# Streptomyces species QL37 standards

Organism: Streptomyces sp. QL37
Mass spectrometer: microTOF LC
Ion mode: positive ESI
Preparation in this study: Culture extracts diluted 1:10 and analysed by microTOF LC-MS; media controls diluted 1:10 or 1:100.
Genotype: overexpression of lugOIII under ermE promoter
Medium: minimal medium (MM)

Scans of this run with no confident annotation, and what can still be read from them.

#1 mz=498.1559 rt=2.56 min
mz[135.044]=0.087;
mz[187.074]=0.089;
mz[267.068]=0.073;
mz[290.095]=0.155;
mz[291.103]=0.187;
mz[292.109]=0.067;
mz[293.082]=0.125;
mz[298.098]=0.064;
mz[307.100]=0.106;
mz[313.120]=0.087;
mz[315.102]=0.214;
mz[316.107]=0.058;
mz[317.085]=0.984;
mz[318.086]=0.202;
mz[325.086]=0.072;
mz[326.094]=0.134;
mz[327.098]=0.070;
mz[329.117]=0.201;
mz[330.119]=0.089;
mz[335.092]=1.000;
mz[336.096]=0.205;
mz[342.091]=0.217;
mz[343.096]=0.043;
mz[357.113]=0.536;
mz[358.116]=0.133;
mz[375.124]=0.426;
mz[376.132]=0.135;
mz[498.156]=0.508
Reads as iron adduct ion (FeC17H34N2O11+).

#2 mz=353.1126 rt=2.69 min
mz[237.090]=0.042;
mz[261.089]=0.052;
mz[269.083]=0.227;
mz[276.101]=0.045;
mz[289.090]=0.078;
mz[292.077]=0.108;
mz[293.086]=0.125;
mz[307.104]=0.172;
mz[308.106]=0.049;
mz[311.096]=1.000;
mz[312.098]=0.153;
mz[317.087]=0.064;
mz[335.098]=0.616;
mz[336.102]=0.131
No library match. Ranked ion formulas (unconfirmed): C17H22ClN2O2S+ (score 0.09, explains 94%). Mass differences fit H2O to 335.098, CH2O2 to 307.104.

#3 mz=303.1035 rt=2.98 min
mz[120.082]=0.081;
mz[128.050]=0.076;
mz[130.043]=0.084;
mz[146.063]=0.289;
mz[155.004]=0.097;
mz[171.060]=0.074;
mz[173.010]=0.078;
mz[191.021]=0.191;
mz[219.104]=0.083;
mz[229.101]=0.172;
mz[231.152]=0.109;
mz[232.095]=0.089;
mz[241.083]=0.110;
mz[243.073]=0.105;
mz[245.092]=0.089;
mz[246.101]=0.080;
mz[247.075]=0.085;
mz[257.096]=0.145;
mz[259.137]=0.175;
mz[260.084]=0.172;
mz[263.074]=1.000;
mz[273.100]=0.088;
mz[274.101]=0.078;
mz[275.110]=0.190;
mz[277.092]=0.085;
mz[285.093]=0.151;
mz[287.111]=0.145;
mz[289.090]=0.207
Best ion formula, uncertain: C20H15O3+. Some main peaks are unassigned, so the spectrum may be mixed.

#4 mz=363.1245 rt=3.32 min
mz[173.130]=0.061;
mz[206.056]=0.094;
mz[249.091]=0.070 C17H13O2+ (C5H6O3 lost);
mz[253.093]=0.115;
mz[254.087]=0.078;
mz[259.097]=0.061 C15H15O4+ (C7H4O lost);
mz[263.095]=0.060;
mz[274.107]=0.175;
mz[275.100]=0.173;
mz[277.084]=0.104 C18H13O3+ (C4H6O2 lost);
mz[278.095]=0.246;
mz[279.099]=0.081;
mz[286.103]=0.076;
mz[287.088]=0.084 C16H15O5+ (C6H4 lost);
mz[291.102]=0.655;
mz[292.110]=0.081;
mz[293.118]=0.170 C19H17O3+ (C3H2O2 lost);
mz[299.117]=0.063;
mz[303.098]=0.182;
mz[304.096]=0.060;
mz[315.080]=0.067;
mz[317.119]=0.215 C21H17O3+ (CH2O2 lost);
mz[321.115]=1.000 C20H17O4+ (C2H2O lost);
mz[322.115]=0.176;
mz[327.112]=0.069;
mz[344.115]=0.067;
mz[345.110]=0.110 C22H17O4+ (H2O lost);
mz[363.121]=0.299
Best ion formula, uncertain: C22H19O5+.

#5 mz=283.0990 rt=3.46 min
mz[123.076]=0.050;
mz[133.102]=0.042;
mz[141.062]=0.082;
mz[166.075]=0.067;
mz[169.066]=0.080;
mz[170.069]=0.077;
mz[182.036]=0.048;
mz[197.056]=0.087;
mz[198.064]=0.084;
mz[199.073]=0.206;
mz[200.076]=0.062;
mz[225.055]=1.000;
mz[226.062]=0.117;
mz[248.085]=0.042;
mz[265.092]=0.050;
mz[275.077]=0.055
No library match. No formula scored well.

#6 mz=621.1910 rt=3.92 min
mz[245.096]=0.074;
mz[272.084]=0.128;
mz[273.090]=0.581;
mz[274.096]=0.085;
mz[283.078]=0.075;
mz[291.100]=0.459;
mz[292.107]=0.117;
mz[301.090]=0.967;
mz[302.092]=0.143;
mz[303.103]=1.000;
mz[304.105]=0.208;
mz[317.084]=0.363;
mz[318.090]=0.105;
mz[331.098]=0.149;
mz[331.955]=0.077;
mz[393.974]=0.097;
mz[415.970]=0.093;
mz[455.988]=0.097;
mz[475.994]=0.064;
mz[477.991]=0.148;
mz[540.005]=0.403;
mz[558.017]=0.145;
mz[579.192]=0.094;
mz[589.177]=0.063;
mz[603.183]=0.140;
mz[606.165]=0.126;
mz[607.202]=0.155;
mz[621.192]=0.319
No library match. Ranked ion formulas (unconfirmed): C35H29N2O9+ (score 0.11, explains 75%).

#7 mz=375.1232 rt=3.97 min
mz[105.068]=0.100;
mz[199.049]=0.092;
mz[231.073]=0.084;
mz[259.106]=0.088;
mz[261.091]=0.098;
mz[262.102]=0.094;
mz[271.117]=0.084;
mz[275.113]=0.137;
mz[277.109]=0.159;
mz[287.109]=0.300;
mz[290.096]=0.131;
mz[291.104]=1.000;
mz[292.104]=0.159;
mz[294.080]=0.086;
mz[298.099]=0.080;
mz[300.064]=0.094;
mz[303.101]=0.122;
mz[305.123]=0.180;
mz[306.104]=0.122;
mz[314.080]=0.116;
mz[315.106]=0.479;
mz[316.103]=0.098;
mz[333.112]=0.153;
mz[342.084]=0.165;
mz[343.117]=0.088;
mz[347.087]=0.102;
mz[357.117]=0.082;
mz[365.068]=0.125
Best ion formula, uncertain: C23H19O5+. This scan alone may not settle the call.

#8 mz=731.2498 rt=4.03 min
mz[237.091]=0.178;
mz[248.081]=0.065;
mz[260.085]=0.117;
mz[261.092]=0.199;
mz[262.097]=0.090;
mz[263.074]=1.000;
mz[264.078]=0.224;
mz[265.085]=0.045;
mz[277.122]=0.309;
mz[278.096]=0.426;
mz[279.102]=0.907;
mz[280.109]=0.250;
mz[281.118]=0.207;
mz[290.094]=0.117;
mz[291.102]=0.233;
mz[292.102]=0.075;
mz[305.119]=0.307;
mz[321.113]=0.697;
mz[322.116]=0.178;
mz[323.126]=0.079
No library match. Ranked ion formulas (unconfirmed): C26H43N4O20+ (score 0.09, explains 100%).

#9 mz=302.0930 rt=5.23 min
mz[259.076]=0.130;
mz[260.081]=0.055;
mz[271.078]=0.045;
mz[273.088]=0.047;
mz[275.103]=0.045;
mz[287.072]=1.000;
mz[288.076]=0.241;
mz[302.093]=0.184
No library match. Ranked ion formulas (unconfirmed): C15H13FN3O3+ (score 0.38, explains 86%).

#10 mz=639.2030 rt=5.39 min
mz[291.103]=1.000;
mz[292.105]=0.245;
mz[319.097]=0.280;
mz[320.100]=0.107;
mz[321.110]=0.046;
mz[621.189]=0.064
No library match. Ranked ion formulas (unconfirmed): C21H40N2O18P+ (score 0.11, explains 95%); C35H31N2O10+ (score 0.10, explains 95%); C28H35N2O15+ (score 0.09, explains 95%).

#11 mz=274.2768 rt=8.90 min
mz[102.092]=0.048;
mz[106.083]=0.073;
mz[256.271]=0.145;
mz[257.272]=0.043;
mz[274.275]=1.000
Best ion formula, uncertain: C16H36NO2+.

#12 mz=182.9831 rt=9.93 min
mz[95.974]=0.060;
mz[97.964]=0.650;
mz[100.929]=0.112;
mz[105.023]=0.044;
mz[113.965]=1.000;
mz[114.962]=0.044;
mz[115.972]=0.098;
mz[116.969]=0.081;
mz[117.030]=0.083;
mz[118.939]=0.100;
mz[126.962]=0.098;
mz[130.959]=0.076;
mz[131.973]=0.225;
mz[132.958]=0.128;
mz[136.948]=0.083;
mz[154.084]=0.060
Likely inorganic or metal-containing ion.
